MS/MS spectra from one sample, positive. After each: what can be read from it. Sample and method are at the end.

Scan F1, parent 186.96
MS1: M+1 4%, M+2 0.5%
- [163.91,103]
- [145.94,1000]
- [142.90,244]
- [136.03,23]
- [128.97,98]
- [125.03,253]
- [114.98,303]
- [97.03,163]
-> Reads as inorganic or metal-containing ion. (p = 0.65). Retention time: 163 s. Collision energy 35.

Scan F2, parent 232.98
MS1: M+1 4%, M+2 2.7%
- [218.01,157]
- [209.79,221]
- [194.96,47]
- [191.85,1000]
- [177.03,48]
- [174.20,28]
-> Reads as inorganic or metal-containing ion. (p = 0.80). Retention time: 164 s. Collision energy 35.

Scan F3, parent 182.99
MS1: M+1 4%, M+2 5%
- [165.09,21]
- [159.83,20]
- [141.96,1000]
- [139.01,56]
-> Reads as inorganic or metal-containing ion. This scan alone may not settle the call. (p = 0.78). Retention time: 164 s. Collision energy 35.

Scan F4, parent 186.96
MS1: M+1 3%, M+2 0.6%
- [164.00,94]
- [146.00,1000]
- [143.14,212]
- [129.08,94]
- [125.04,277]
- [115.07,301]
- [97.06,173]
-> Reads as inorganic or metal-containing ion. This scan alone may not settle the call. (p = 0.78). Retention time: 165 s. Collision energy 35.

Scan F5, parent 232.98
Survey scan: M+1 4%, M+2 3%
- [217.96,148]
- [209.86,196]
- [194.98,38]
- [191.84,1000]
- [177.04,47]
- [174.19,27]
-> Reads as inorganic or metal-containing ion. This scan alone may not settle the call. (p = 0.78). Retention time: 166 s. Collision energy 35.

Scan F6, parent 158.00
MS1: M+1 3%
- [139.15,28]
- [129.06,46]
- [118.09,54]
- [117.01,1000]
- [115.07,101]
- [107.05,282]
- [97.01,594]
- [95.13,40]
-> Reads as inorganic or metal-containing ion. This scan alone may not settle the call. (p = 0.78). Retention time: 168 s. Collision energy 35.

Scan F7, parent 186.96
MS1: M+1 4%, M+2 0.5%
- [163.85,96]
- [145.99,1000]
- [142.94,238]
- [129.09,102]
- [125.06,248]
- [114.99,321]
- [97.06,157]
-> Reads as inorganic or metal-containing ion. This scan alone may not settle the call. (p = 0.78). Retention time: 168 s. Collision energy 35.

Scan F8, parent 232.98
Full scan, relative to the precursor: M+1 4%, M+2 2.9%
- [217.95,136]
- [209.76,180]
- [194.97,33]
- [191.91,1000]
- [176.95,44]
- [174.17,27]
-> Reads as inorganic or metal-containing ion. This scan alone may not settle the call. (p = 0.78). Retention time: 169 s. Collision energy 35.

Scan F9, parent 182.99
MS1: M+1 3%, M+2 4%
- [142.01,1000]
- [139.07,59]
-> Reads as inorganic or metal-containing ion. This scan alone may not settle the call. (p = 0.78). Retention time: 169 s. Collision energy 35.

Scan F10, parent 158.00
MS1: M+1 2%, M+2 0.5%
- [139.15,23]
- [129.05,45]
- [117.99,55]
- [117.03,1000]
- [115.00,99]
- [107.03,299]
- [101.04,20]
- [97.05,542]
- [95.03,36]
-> Reads as inorganic or metal-containing ion. This scan alone may not settle the call. (p = 0.78). Retention time: 170 s. Collision energy 35.

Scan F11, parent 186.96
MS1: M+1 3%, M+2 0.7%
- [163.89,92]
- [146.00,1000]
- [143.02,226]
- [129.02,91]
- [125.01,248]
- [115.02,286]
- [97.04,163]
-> Reads as inorganic or metal-containing ion. This scan alone may not settle the call. (p = 0.78). Retention time: 171 s. Collision energy 35.

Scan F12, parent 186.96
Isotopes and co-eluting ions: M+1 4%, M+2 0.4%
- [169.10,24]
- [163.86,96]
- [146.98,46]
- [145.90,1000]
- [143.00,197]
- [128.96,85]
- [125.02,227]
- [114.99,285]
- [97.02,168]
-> Reads as inorganic or metal-containing ion. This scan alone may not settle the call. (p = 0.78). Retention time: 173 s. Collision energy 35.

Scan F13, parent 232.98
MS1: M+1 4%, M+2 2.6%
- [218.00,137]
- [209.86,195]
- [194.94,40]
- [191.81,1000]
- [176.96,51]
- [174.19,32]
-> Reads as inorganic or metal-containing ion. This scan alone may not settle the call. (p = 0.78). Retention time: 174 s. Collision energy 35.

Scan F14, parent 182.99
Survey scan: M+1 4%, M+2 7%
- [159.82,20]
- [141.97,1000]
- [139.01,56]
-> Reads as inorganic or metal-containing ion. (p = 0.65). Retention time: 174 s. Collision energy 35.

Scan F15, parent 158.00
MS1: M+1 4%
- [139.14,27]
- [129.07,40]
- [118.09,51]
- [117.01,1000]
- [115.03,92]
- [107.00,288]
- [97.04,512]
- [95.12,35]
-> Reads as inorganic or metal-containing ion. This scan alone may not settle the call. (p = 0.78). Retention time: 175 s. Collision energy 35.

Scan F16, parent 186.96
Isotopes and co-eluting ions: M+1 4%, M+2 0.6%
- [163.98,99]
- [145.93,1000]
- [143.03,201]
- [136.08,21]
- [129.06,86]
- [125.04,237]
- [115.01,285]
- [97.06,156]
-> Reads as inorganic or metal-containing ion. This scan alone may not settle the call. (p = 0.78). Retention time: 176 s. Collision energy 35.

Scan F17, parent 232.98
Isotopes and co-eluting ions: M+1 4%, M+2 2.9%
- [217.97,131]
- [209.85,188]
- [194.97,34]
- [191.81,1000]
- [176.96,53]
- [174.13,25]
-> Reads as inorganic or metal-containing ion. This scan alone may not settle the call. (p = 0.78). Retention time: 177 s. Collision energy 35.

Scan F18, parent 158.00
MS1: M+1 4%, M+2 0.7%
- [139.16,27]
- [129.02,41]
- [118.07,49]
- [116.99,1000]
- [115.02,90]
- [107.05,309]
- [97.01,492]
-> Reads as inorganic or metal-containing ion. This scan alone may not settle the call. (p = 0.78). Retention time: 178 s. Collision energy 35.

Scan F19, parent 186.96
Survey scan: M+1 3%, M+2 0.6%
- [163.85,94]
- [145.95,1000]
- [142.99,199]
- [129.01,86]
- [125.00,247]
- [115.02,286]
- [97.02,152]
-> Reads as inorganic or metal-containing ion. This scan alone may not settle the call. (p = 0.78). Retention time: 178 s. Collision energy 35.

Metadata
Listed for the study as a whole: Physcomitrium patens, blank sample
Acquired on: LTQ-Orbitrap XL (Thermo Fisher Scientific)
Sample: treatment: 18O treatment; tissue: gametophore; organism: Physcomitrium patens; strain: Gransden
Study: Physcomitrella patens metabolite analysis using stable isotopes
